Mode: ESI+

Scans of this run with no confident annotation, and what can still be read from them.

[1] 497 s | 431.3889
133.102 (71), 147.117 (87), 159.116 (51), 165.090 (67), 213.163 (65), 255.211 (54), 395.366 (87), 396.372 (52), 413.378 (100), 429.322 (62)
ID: Ion formula C29H51O2+; adduct and structure open.

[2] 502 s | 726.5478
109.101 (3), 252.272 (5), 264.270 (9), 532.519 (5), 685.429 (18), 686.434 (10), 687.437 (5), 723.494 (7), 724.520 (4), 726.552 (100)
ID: Ion formula C39H77NNaO9+; adduct and structure open. Another ion of the same compound would help confirm this.

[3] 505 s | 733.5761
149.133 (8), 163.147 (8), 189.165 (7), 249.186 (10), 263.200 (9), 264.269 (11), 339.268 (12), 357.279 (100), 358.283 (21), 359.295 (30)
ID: Ion formula probably C48H77O5+.
Possible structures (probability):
0.09 CCC=CCC=CCC=CCC=CCC=CCCCCCCCC(=O)OC1CCC2(C)C(CCC3C2CC(O)C2(C)C(C(C)CCC(=O)O)CCC32)C1 as [M+H]+
0.08 CC(CCC(=O)O)C1CCC2C3CCC4CC(OC(=O)CCC(C)C5CCC6C7CCC8CC(O)CCC8(C)C7CC(O)C56C)CCC4(C)C3CCC12C as [M+H-H2O]+
0.05 CC(CCC(=O)OC1CCC2(C)C(C1)CC(O)C1C2CCC2(C)C(C(C)CCC(=O)O)CCC12)C1CCC2C3C(O)CC4CCCCC4(C)C3CCC12C as [M+H-H2O]+
0.05 CC(CCC(=O)OC1CCC2(C)C(CCC3C2CC(O)C2(C)C(C(C)CCC(=O)O)CCC32)C1)C1CCC2C3CCC4CC(O)CCC4(C)C3CCC12C as [M+H-H2O]+
0.04 CC(CCC(=O)OC1CCC2(C)C(C1)CC(O)C1C2CCC2(C)C(C(C)CCC(=O)O)CCC12)C1CCC2C3CCC4CC(O)CCC4(C)C3CCC12C as [M+H-H2O]+ (in silico)
0.69 not listed
Annotated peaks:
149.133 = C11H17+
189.165 = C14H21+
263.200 = C17H27O2+
339.268 = C24H35O+
357.279 = C24H37O2+
359.295 = C24H39O2+

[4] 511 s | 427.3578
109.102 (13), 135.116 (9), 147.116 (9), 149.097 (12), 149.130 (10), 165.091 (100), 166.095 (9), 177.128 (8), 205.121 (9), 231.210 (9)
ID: Likely formula C29H46O2 ([M+H]+, ion C29H47O2+). Likely class: Prenol lipids.
Possible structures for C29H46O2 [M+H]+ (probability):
0.06 CC(C)=CCCC(C)=CCCC(C)CCCC1(C)CCc2c(C)c(O)c(C)c(C)c2O1
0.05 Cc1c(C)c2c(c(C)c1O)CCC(C)(CCCC(C)CC=CC(C)C=CCC(C)C)O2
0.89 not listed
Annotated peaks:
109.102 = C8H13+
149.097 = C10H13O+
165.091 = C10H13O2+
177.128 = C12H17O+
231.210 = C17H27+ loss of C12H20O2

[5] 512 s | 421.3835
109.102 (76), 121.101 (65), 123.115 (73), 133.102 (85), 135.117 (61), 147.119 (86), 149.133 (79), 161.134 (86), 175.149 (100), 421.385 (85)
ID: Ion formula probably C31H49+. Another ion of the same compound would help confirm this.
Annotated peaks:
109.102 = C8H13+
121.101 = C9H13+
133.102 = C10H13+
135.117 = C10H15+
149.133 = C11H17+
161.134 = C12H17+
175.149 = C13H19+
421.385 = precursor

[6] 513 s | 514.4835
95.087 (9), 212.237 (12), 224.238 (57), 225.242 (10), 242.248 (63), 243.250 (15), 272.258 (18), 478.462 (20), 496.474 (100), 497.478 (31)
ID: A weak lead: Cer 31:0;O3, C31H63NO4, [M+H]+.
Annotated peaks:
95.087 = C7H11+
212.237 = C14H30N+
224.238 = C15H30N+
242.248 = C15H32NO+
478.462 = C31H60NO2+ loss of 2 H2O
496.474 = C31H62NO3+ loss of H2O

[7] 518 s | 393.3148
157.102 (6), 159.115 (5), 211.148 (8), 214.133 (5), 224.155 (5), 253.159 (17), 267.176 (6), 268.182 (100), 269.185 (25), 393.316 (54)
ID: Ion formula probably C28H41O+. A better scan would help confirm this.
Possible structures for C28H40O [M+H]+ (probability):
0.33 Ergosta-4,6,8(14),22-tetraen-3-one, CC(C)C(C)C=CC(C)C1CCC2=C3C=CC4=CC(=O)CCC4(C)C3CCC21C
0.67 not listed
Annotated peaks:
157.102 = C12H13+
211.148 = C16H19+ loss of C12H22O
253.159 = C18H21O+ loss of C10H20
268.182 = C19H24O+•
393.316 = precursor

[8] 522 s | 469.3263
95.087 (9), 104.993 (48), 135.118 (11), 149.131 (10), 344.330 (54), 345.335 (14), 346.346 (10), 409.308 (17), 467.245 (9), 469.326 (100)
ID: No annotation.

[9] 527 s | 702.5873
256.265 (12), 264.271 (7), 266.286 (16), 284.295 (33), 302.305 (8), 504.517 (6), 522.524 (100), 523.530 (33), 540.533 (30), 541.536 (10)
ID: A weak lead: HexCer 34:0;O2, C40H79NO8, [M+H]+. A better scan would help confirm this.
Annotated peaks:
284.295 = C18H38NO+
522.524 = C34H68NO2+ loss of C6H12O6

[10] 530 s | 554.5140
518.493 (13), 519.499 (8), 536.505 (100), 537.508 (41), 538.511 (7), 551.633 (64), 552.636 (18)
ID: Likely formula C34H67NO4 ([M+H]+, ion C34H68NO4+).

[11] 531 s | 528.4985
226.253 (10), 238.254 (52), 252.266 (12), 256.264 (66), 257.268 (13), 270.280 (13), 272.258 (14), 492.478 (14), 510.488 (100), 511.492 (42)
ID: A weak lead: Cer 32:0;O3, C32H65NO4, [M+H]+.
Annotated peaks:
226.253 = C15H32N+
238.254 = C16H32N+
256.264 = C16H34NO+
270.280 = C17H36NO+
272.258 = C16H34NO2+
492.478 = C32H62NO2+ loss of 2 H2O
510.488 = C32H64NO3+ loss of H2O

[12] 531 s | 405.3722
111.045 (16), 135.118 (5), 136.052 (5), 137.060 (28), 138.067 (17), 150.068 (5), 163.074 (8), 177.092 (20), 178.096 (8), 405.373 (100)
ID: Tentatively 5-henicosylbenzene-1,3-diol, CCCCCCCCCCCCCCCCCCCCCc1cc(O)cc(O)c1 or a related isomer (C27H48O2, [M+H]+).

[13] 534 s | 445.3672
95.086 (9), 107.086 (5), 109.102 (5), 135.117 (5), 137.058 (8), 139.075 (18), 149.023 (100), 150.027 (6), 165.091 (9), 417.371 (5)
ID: Ion formula probably C29H49O3+.
Annotated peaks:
95.086 = C7H11+
107.086 = C8H11+
109.102 = C8H13+
135.117 = C10H15+
139.075 = C8H11O2+
149.023 = C8H5O3+
165.091 = C10H13O2+

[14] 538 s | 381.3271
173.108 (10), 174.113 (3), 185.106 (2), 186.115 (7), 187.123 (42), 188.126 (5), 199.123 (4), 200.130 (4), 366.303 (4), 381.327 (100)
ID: Candidate ion formulas, none certain: C26H41N2+, score 0.55. Top candidate: [M+H]+ of C26H40N2. If C26H41N2+: fragment formulas: 199.123 C13H15N2+, 187.123 C12H15N2+, 173.108 C11H13N2+.

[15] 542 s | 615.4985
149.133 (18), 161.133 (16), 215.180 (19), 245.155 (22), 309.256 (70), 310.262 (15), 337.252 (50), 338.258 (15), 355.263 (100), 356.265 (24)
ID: Ion formula probably C39H67O5+.
Annotated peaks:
149.133 = C11H17+
161.133 = C12H17+
215.180 = C16H23+
337.252 = C24H33O+
355.263 = C24H35O2+
